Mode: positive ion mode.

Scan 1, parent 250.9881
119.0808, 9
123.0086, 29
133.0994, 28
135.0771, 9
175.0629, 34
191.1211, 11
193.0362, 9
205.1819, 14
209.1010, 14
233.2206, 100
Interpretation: Reads as inorganic or metal-containing ion. A better scan would help confirm this. (p = 0.78). Retention 5103 s.

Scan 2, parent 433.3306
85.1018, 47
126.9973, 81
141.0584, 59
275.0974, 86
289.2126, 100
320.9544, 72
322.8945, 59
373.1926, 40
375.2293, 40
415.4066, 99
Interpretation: Ion formula probably C27H45O4+. Some main peaks are unassigned, so the spectrum may be mixed. Retention 5096 s.

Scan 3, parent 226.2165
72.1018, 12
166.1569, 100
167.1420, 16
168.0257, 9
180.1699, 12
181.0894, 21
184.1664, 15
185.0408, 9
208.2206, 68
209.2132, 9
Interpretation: Ion formula probably C14H28NO+. Some main peaks are unassigned, so the spectrum may be mixed. Retention 5076 s.

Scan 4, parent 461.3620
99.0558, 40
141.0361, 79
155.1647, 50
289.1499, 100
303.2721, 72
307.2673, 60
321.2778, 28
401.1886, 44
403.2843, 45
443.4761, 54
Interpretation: Ion formula C29H49O4+; adduct and structure open. A better scan would help confirm this. Some main peaks are unassigned, so the spectrum may be mixed. Retention 5023 s.

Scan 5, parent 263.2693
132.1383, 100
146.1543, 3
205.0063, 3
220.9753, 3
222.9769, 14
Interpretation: Ion formula probably C14H35N2O2+. (p = 0.81). Retention 5097 s.
Assigned peaks: m/z 132.1383 C7H18NO+

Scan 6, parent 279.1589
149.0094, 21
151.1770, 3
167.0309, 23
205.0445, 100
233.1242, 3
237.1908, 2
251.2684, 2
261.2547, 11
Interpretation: Ion formula C16H23O4+; adduct and structure open. A better scan would help confirm this. Some main peaks are unassigned, so the spectrum may be mixed. Retention 5073 s.

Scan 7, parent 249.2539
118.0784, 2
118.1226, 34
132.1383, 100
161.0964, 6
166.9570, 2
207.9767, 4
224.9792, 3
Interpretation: Fragments with one fitting formula: 132.1383 C7H18NO+, 118.1226 C6H16NO+. No confident formula. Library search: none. Retention 5088 s.

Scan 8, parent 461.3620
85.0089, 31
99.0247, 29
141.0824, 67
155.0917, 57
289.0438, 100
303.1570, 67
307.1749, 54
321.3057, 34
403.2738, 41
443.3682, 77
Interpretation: Ion formula probably C29H49O4+. A better scan would help confirm this. Some main peaks are unassigned, so the spectrum may be mixed. Retention 5085 s.

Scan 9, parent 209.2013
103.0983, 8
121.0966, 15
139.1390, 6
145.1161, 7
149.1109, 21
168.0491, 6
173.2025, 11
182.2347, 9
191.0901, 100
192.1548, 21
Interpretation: Ion formula C13H25N2+; adduct and structure open. A better scan would help confirm this. Some main peaks are unassigned, so the spectrum may be mixed. Retention 5112 s.

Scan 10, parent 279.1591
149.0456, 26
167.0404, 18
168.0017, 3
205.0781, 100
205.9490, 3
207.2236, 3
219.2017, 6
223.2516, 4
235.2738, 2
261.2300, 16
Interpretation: Ion formula C16H23O4+; adduct and structure open. A better scan would help confirm this. Some main peaks are unassigned, so the spectrum may be mixed. Retention 5136 s.

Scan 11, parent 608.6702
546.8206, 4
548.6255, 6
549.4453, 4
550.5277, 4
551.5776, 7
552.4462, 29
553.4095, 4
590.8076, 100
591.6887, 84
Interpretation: Ion formula probably C41H86NO+. A better scan would help confirm this. Retention 5031 s.

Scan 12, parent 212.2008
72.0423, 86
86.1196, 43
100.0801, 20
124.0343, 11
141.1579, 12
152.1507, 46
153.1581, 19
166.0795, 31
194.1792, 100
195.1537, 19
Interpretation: Ion formula C13H26NO+; adduct and structure open. Some main peaks are unassigned, so the spectrum may be mixed. Retention 5077 s.

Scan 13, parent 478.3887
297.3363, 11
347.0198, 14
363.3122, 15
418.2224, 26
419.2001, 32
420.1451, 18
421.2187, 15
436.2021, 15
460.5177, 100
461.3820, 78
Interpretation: Ion formula probably C29H52NO4+. Some main peaks are unassigned, so the spectrum may be mixed. Retention 5064 s.

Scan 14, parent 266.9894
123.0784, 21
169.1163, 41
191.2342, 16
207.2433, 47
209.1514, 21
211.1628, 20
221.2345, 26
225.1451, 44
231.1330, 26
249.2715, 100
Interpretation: Reads as inorganic or metal-containing ion. A better scan would help confirm this. (p = 0.78). Retention 5126 s.

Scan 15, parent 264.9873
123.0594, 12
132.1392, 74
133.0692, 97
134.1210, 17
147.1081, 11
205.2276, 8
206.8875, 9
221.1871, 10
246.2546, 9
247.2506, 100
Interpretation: No confident formula. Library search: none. Retention 5128 s.

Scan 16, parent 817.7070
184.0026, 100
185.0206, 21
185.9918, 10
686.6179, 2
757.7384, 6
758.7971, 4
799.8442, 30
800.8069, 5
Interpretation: Ion formula probably C47H96N2O6P+. What was isolated is the M+2 isotope of that ion. Retention 5028 s.

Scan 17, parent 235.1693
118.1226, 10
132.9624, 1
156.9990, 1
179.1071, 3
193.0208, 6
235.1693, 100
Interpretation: Precursor loses C4H8 to 179.1071. No confident formula. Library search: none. Retention 5131 s.

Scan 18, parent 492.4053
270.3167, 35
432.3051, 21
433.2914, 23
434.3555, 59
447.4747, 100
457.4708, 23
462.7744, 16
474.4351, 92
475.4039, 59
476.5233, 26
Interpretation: Ion formula probably C30H54NO4+. Some main peaks are unassigned, so the spectrum may be mixed. Retention 5033 s.

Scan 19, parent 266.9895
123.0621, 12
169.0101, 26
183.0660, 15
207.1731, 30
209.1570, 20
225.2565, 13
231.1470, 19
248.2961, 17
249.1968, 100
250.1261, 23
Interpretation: Reads as inorganic or metal-containing ion. A better scan would help confirm this. (p = 0.78). Retention 5063 s.

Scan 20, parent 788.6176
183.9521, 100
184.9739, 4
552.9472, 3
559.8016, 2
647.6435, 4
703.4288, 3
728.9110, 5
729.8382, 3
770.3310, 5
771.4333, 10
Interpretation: Ion formula probably C44H87NO8P+. Some main peaks are unassigned, so the spectrum may be mixed. Retention 5068 s.

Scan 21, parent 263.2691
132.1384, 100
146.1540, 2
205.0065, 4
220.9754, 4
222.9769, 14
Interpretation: Ion formula probably C14H35N2O2+. (p = 0.81). Retention 5034 s.
Assigned peaks: m/z 132.1384 C7H18NO+

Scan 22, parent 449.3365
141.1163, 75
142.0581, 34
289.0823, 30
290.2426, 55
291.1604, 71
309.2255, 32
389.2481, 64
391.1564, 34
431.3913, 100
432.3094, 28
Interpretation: Ion formula probably C26H45N2O4+. Retention 5054 s.

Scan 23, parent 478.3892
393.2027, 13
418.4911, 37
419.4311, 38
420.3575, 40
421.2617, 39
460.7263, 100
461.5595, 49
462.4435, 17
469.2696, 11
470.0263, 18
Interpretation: Ion formula probably C29H52NO4+. A better scan would help confirm this. Some main peaks are unassigned, so the spectrum may be mixed. Retention 5127 s.

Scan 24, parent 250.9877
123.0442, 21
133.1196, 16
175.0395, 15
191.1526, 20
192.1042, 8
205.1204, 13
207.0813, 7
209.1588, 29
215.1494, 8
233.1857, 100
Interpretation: Reads as inorganic or metal-containing ion. A better scan would help confirm this. (p = 0.78). Retention 5040 s.

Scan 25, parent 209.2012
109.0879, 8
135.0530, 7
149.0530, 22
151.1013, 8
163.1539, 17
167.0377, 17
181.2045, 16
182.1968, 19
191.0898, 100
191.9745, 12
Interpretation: Ion formula C13H25N2+; adduct and structure open. A better scan would help confirm this. Some main peaks are unassigned, so the spectrum may be mixed. Retention 5049 s.

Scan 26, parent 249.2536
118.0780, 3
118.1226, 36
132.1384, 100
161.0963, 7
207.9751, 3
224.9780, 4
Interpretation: Fragments with one fitting formula: 132.1384 C7H18NO+, 118.1226 C6H16NO+. No confident formula. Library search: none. Retention 5025 s.

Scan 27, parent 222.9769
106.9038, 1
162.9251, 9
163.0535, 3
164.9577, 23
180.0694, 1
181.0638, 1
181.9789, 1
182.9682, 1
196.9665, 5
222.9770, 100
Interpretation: Reads as inorganic or metal-containing ion. (p = 0.80). Retention 5122 s.

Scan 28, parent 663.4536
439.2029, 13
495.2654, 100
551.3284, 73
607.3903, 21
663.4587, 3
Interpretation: [M+H]+ of C42H63O4P, probably Tris(2,4-di-tert-butylphenyl)phosphate, CC(C)(C)c1ccc(OP(=O)(Oc2ccc(C(C)(C)C)cc2C(C)(C)C)Oc2ccc(C(C)(C)C)cc2C(C)(C)C)c(C(C)(C)C)c1. Likely class: Organic phosphoric acids and derivatives. (p = 0.80). Retention 5055 s.
Chance of each structure for C42H63O4P [M+H]+: Tris(2,4-di-tert-butylphenyl)phosphate, CC(C)(C)c1ccc(OP(=O)(Oc2ccc(C(C)(C)C)cc2C(C)(C)C)Oc2ccc(C(C)(C)C)cc2C(C)(C)C)c(C(C)(C)C)c1 80%; tris(3,5-ditert-butylphenyl) phosphate, CC(C)(C)c1cc(OP(=O)(Oc2cc(C(C)(C)C)cc(C(C)(C)C)c2)Oc2cc(C(C)(C)C)cc(C(C)(C)C)c2)cc(C(C)(C)C)c1 4%; other 16%
Assigned peaks: m/z 663.4587 precursor; m/z 607.3903 C38H56O4P+; m/z 551.3284 C34H48O4P+; m/z 495.2654 C30H40O4P+; m/z 439.2029 C26H32O4P+

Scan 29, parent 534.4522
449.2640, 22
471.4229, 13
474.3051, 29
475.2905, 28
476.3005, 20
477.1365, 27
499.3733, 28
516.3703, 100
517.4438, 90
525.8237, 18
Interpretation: Ion formula probably C33H60NO4+. A better scan would help confirm this. Retention 5055 s.

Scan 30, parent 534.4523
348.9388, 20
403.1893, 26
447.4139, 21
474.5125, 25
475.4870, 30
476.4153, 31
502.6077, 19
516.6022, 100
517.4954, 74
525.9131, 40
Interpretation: Ion formula probably C33H60NO4+. A better scan would help confirm this. Some main peaks are unassigned, so the spectrum may be mixed. Retention 5119 s.

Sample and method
Organism: Homo sapiens
Mass spectrometer: LTQ Orbitrap Velos
Material: primary lung fibroblasts
Time: 36 h
Method: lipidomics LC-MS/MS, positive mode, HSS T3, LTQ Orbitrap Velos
Treatment: icMERS-CoV infection
Project: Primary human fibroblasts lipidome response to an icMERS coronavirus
